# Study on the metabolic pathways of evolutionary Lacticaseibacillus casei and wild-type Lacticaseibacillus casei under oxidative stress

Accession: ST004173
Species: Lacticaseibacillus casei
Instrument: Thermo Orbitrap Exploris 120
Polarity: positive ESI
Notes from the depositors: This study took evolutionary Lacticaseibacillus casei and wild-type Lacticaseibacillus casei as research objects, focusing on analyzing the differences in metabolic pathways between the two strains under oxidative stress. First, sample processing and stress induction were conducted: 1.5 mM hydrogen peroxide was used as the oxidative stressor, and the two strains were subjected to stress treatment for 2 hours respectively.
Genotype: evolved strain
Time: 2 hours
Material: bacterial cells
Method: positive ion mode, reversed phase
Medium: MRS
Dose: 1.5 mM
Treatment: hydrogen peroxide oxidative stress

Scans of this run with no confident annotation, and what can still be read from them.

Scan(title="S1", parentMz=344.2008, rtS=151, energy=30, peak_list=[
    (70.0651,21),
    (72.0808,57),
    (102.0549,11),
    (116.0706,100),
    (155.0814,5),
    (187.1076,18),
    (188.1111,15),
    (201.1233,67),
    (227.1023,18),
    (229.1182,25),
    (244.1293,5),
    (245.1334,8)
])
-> C15H27N4O5+; most likely C15H26N4O5 as [M+H]+. No structure assigned. Likely class: Polypeptides. The selected precursor is its M+1 isotope peak. Confidence 0.93. The spectrum may be mixed.

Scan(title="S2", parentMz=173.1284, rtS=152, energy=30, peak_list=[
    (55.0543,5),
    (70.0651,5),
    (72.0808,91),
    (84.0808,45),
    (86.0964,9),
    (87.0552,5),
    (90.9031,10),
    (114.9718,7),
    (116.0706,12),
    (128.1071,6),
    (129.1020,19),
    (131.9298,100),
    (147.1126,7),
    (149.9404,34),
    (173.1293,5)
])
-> Composition C8H17N2O2+; not identified further. May be an in-source fragment. Confidence 1.00. The spectrum may be mixed.
Peaks:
- 55.0543: C4H7+
- 70.0651: C4H8N+
- 72.0808: C4H10N+
- 84.0808: C5H10N+
- 86.0964: C5H12N+
- 87.0552: C3H7N2O+
- 116.0706: C5H10NO2+
- 128.1071: C7H14NO+
- 129.1020: C6H13N2O+
- 147.1126: C6H15N2O2+
- 173.1293: C8H17N2O2+ (precursor)

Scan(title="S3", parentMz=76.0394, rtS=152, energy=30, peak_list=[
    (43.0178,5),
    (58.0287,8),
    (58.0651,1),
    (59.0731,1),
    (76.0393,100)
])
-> Tentatively Acetohydroxamic acid, CC(=O)NO (C2H5NO2, [M+H]+). Likely class: Carboxylic acids and derivatives. Confidence 0.54.
Peaks:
- 58.0287: C2H4NO+
- 76.0393: C2H6NO2+ (precursor)
Candidates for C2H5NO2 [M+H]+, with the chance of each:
- Acetohydroxamic acid, CC(=O)NO, p=54%
- Glycine, NCC(=O)O, p=6%
- not listed, p=40%

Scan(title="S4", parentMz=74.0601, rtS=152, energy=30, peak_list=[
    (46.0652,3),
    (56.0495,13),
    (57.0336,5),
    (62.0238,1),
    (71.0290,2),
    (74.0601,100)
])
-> C3H8NO+; most likely C3H7NO as [M+H]+. No structure assigned. Confidence 0.88.
Peaks:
- 46.0652: C2H8N+
- 56.0495: C3H6N+
- 57.0336: C3H5O+
- 74.0601: C3H8NO+ (precursor)
Candidates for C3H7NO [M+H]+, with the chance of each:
- Aminoacetone, CC(=O)CN, p=22%
- Propanamide, CCC(N)=O, p=9%
- 2-aminoprop-2-en-1-ol, C=C(N)CO, p=3%
- not listed, p=66%

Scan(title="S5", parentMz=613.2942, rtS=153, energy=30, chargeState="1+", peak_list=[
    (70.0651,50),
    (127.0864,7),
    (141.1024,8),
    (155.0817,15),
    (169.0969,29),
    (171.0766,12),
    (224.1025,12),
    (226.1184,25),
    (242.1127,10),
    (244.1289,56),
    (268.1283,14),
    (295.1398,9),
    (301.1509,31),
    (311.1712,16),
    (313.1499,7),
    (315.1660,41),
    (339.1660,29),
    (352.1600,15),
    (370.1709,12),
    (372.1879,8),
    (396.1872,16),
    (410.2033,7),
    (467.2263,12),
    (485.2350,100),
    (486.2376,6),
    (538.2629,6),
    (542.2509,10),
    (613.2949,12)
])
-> Best ion formula, uncertain: C25H41N8O10+. Confidence 0.63.
Peaks:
- 70.0651: C4H8N+
- 127.0864: C6H11N2O+
- 141.1024: C7H13N2O+
- 155.0817: C7H11N2O2+
- 169.0969: C8H13N2O2+
- 171.0766: C7H11N2O3+
- 224.1025: C10H14N3O3+
- 226.1184: C10H16N3O3+
- 242.1127: C10H16N3O4+
- 244.1289: C10H18N3O4+
- 268.1283: C12H18N3O4+
- 295.1398: C13H19N4O4+
- 311.1712: C14H23N4O4+
- 315.1660: C13H23N4O5+
- 339.1660: C15H23N4O5+
- 352.1600: C14H26NO9+
- 372.1879: C15H26N5O6+
- 410.2033: C18H28N5O6+
- 485.2350: C20H33N6O8+
- 613.2949: C25H41N8O10+ (precursor)

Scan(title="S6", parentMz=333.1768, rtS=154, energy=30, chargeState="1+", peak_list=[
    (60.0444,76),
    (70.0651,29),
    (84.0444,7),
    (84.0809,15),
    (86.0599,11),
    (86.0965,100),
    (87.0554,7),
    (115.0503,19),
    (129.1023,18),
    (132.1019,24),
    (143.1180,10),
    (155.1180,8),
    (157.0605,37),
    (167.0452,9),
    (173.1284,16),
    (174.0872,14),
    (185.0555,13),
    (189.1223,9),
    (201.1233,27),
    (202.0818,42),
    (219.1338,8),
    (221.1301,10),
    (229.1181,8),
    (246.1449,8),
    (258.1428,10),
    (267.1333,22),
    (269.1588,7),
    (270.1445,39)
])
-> [M+H]+ of C13H24N4O6; a weak lead is Ser-Asn-Ile, CCC(C)C(NC(=O)C(CC(N)=O)NC(=O)C(N)CO)C(=O)O or something close to it. Likely class: Carboxylic acids and derivatives. Confidence 0.51.
Peaks:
- 60.0444: C2H6NO+
- 70.0651: C4H8N+
- 84.0444: C4H6NO+
- 84.0809: C5H10N+
- 86.0599: C4H8NO+
- 86.0965: C5H12N+
- 87.0554: C3H7N2O+
- 115.0503: C4H7N2O2+
- 129.1023: C6H13N2O+
- 132.1019: C6H14NO2+
- 143.1180: C7H15N2O+
- 155.1180: C8H15N2O+
- 157.0605: C6H9N2O3+
- 167.0452: C7H7N2O3+
- 173.1284: C8H17N2O2+
- 174.0872: C6H12N3O3+
- 185.0555: C7H9N2O4+
- 201.1233: C9H17N2O3+
- 202.0818: C7H12N3O4+
- 219.1338: C9H19N2O4+
- 229.1181: C10H17N2O4+
- 246.1449: C10H20N3O4+
- 270.1445: C12H20N3O4+
Candidates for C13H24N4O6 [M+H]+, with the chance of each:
- Ser-Asn-Ile, CCC(C)C(NC(=O)C(CC(N)=O)NC(=O)C(N)CO)C(=O)O, p=19%
- Ser-Asn-Leu, CC(C)CC(NC(=O)C(CC(N)=O)NC(=O)C(N)CO)C(=O)O, p=4%
- not listed, p=77%

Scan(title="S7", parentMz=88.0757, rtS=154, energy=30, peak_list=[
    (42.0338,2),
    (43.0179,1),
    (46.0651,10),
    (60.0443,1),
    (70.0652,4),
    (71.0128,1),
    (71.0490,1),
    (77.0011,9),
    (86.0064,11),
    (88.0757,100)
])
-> C4H10NO+; most likely C4H9NO as [M+H]+. No structure assigned.

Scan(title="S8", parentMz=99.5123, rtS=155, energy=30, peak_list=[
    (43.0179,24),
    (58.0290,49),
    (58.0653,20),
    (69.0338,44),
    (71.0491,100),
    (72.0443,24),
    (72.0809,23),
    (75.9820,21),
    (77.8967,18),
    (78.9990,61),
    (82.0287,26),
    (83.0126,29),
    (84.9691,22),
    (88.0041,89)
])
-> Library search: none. No formula scored well. The spectrum may be mixed.

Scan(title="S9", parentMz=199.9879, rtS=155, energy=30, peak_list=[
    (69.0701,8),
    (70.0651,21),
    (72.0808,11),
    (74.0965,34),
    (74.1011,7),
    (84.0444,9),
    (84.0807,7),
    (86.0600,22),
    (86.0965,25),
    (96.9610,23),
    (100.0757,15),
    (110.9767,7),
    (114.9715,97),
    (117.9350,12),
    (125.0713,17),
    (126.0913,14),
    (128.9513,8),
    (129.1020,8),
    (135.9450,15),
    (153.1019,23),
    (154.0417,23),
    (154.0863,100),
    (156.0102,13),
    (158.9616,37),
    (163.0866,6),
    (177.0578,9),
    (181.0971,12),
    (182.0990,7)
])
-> Reads as metal adduct ion. Confidence 0.74.

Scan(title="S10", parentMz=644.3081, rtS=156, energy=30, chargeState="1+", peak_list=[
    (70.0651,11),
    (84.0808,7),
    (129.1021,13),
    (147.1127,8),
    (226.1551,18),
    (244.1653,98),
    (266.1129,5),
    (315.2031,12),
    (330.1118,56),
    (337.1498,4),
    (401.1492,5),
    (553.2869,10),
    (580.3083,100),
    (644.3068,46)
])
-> Best ion formula, uncertain: C27H46N7O9S+. Confidence 0.68.
Peaks:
- 70.0651: C4H8N+
- 84.0808: C5H10N+
- 129.1021: C6H13N2O+
- 147.1127: C6H15N2O2+
- 226.1551: C11H20N3O2+
- 244.1653: C11H22N3O3+
- 266.1129: C12H16N3O4+
- 315.2031: C14H27N4O4+
- 401.1492: C16H25N4O6S+
- 553.2869: C26H41N4O9+
- 580.3083: C26H42N7O8+
- 644.3068: C27H46N7O9S+ (precursor)

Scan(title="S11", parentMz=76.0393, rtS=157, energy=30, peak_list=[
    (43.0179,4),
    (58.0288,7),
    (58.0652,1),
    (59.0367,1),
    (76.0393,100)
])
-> Tentatively Acetohydroxamic acid, CC(=O)NO (C2H5NO2, [M+H]+). Likely class: Carboxylic acids and derivatives. Confidence 0.54.
Peaks:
- 58.0288: C2H4NO+
- 76.0393: C2H6NO2+ (precursor)
Candidates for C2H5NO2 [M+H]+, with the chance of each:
- Acetohydroxamic acid, CC(=O)NO, p=54%
- Glycine, NCC(=O)O, p=6%
- not listed, p=40%

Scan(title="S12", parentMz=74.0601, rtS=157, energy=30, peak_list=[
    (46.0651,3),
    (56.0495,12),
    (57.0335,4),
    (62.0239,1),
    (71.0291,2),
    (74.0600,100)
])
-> C3H8NO+; most likely C3H7NO as [M+H]+. No structure assigned. Confidence 0.96.
Peaks:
- 46.0651: C2H8N+
- 56.0495: C3H6N+
- 57.0335: C3H5O+
- 74.0600: C3H8NO+ (precursor)
Candidates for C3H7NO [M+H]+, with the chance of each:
- Aminoacetone, CC(=O)CN, p=35%
- Propanamide, CCC(N)=O, p=4%
- 3-Aminopropanal, NCCC=O, p=3%
- not listed, p=58%

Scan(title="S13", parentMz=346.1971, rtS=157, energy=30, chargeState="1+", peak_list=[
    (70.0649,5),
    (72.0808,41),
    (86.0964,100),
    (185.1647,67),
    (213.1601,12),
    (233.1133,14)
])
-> C15H28N3O6+; most likely C15H27N3O6 as [M+H]+. No structure assigned. Likely class: Polypeptides. Confidence 0.97.
Peaks:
- 70.0649: C4H8N+
- 72.0808: C4H10N+
- 86.0964: C5H12N+
- 185.1647: C10H21N2O+
- 213.1601: C11H21N2O2+
- 233.1133: C9H17N2O5+
Candidates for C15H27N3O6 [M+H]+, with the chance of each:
- Leu-Val-Asp, CC(C)CC(N)C(=O)NC(C(=O)NC(CC(=O)O)C(=O)O)C(C)C, p=30%
- Ile-Val-Asp, CCC(C)C(N)C(=O)NC(C(=O)NC(CC(=O)O)C(=O)O)C(C)C, p=10%
- not listed, p=60%

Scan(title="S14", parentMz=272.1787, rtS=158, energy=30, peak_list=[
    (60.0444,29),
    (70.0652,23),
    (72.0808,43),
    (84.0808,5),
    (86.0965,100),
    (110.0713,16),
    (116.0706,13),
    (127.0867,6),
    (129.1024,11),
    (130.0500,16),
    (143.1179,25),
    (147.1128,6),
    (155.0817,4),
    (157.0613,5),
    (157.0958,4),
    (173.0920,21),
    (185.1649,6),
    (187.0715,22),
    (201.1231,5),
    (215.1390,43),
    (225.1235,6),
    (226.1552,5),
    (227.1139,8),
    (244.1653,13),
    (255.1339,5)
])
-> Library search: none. No formula scored well. Fragments with one fitting formula: 143.1179 C7H15N2O+, 129.1024 C6H13N2O+, 127.0867 C6H11N2O+, 110.0713 C5H8N3+, 86.0965 C5H12N+, 84.0808 C5H10N+, 72.0808 C4H10N+, 70.0652 C4H8N+, 60.0444 C2H6NO+. Commonly read as 110.0713 (histidine immonium), 86.0965 (leucine or isoleucine immonium), 70.0652 (proline immonium), though other structures fit. The spectrum may be mixed.

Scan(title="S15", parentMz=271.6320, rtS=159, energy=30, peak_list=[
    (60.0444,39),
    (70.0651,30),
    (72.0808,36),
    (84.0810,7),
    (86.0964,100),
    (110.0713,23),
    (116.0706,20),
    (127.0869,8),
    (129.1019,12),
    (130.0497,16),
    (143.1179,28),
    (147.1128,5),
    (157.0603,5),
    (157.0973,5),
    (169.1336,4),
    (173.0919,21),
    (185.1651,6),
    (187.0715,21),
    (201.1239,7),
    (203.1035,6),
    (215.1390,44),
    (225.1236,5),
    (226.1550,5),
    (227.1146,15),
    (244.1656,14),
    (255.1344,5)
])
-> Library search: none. No formula scored well. Fragments with one fitting formula: 70.0651 C4H8N+, 60.0444 C2H6NO+. Commonly read as 70.0651 (proline immonium), though other structures fit. The spectrum may be mixed.

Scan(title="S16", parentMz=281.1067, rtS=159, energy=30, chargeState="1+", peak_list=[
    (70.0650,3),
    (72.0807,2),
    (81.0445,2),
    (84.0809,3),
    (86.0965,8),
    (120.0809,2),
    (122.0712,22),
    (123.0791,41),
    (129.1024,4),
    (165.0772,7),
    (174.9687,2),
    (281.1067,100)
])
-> Best ion formula, uncertain: C12H17N4O2S+. Confidence 0.81.
Peaks:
- 70.0650: C4H8N+
- 72.0807: C4H10N+
- 81.0445: C4H5N2+
- 84.0809: C5H10N+
- 86.0965: C5H12N+
- 120.0809: C8H10N+
- 122.0712: C6H8N3+
- 123.0791: C6H9N3+•
- 129.1024: C6H13N2O+
- 165.0772: C7H9N4O+
- 281.1067: C12H17N4O2S+ (precursor)

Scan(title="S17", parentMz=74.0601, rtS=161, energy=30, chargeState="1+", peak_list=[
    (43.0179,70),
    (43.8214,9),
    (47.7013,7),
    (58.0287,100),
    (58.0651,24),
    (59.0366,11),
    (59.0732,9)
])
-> [M+H]+ of C3H7NO; a weak lead is N-Methylacetamide, CNC(C)=O or something close to it. Likely class: Carboxylic acids and derivatives. Confidence 0.51.
Peaks:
- 43.0179: C2H3O+
- 58.0287: C2H4NO+
Candidates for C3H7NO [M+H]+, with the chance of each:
- N-Methylacetamide, CNC(C)=O, p=46%
- not listed, p=54%

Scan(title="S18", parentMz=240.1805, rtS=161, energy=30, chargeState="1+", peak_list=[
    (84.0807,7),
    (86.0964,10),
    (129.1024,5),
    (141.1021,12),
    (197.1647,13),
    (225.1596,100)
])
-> Best ion formula, uncertain: C10H26NO5+. This scan alone may not settle the call. Much of the strong signal is not assigned to this ion.

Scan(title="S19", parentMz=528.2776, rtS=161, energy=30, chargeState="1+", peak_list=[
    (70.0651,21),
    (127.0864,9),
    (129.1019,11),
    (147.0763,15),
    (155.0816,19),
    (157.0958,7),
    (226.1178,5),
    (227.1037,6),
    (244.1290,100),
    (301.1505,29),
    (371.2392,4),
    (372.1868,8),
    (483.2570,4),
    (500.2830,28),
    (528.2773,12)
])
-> C22H38N7O8+; most likely C22H37N7O8 as [M+H]+. No structure assigned. Confidence 0.78.
Peaks:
- 70.0651: C4H8N+
- 127.0864: C6H11N2O+
- 129.1019: C6H13N2O+
- 147.0763: C5H11N2O3+
- 155.0816: C7H11N2O2+
- 226.1178: C10H16N3O3+
- 227.1037: C11H11N6+
- 244.1290: C10H18N3O4+
- 301.1505: C12H21N4O5+
- 372.1868: C15H26N5O6+
- 483.2570: C21H35N6O7+
- 500.2830: C21H38N7O7+
- 528.2773: C22H38N7O8+ (precursor)
